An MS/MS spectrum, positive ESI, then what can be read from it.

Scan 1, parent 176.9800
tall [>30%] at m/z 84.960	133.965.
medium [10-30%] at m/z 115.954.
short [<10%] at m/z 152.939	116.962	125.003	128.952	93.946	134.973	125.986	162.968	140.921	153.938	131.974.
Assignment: Likely inorganic or metal-containing ion. (p = 0.80). Observed at 18 s.

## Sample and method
MS platform: Q Exactive
Preparation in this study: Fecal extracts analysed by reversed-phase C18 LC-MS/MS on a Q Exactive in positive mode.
Sample: run type: standard
Study: ONR Primary - Rat - fecal
Keywords: ONR, Stool, metabolomics, sleep, GNPS
Accession: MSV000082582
